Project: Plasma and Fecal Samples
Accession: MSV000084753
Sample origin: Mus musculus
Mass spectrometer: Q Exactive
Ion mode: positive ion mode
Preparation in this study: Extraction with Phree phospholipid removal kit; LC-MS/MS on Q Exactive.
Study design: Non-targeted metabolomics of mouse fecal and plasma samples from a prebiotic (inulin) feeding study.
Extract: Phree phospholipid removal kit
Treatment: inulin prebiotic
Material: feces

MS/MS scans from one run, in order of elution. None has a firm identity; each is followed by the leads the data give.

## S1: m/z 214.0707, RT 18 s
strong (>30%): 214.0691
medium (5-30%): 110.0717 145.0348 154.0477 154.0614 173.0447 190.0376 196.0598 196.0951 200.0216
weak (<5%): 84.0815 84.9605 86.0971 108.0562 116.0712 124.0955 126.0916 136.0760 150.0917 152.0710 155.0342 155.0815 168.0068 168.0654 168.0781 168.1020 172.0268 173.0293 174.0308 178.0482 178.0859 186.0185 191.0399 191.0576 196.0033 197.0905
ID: Ion formula probably C7H13NNaO5+.

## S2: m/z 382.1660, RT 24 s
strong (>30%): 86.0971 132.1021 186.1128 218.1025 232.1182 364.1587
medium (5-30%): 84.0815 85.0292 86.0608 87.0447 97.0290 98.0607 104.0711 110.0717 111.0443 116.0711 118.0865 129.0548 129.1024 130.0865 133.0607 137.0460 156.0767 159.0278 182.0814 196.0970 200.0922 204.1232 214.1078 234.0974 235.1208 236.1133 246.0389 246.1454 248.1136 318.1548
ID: Low-mass fragments fit 156.0767 C6H10N3O2+, 137.0460 C5H5N4O+, 132.1021 C6H14NO2+, 130.0865 C6H12NO2+, 129.1024 C6H13N2O+, 129.0548 C6H9O3+, 118.0865 C5H12NO2+, 116.0711 C5H10NO2+, 111.0443 C6H7O2+, 104.0711 C4H10NO2+, 98.0607 C5H8NO+, 97.0290 C5H5O2+, 87.0447 C4H7O2+, 86.0971 C5H12N+, 86.0608 C4H8NO+, 85.0292 C4H5O2+, 84.0815 C5H10N+. Possible markers: 86.0971 (leucine or isoleucine immonium), 84.0815 (lysine or pipecolate immonium). No formula scored well. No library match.

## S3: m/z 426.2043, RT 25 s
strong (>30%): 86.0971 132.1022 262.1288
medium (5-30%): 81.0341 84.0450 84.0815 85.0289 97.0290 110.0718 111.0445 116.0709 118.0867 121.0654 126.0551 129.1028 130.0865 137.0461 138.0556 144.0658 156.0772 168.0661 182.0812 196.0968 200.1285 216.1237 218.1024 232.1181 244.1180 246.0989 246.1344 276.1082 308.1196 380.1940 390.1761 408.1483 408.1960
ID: Low-mass fragments fit 168.0661 C8H10NO3+, 156.0772 C6H10N3O2+, 144.0658 C6H10NO3+, 138.0556 C7H8NO2+, 137.0461 C5H5N4O+, 132.1022 C6H14NO2+, 130.0865 C6H12NO2+, 129.1028 C6H13N2O+, 126.0551 C6H8NO2+, 121.0654 C8H9O+, 118.0867 C5H12NO2+, 116.0709 C5H10NO2+, 111.0445 C6H7O2+, 97.0290 C5H5O2+, 86.0971 C5H12N+, 85.0289 C4H5O2+, 84.0815 C5H10N+, 84.0450 C4H6NO+, 81.0341 C5H5O+. Possible markers: 86.0971 (leucine or isoleucine immonium). No formula scored well. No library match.
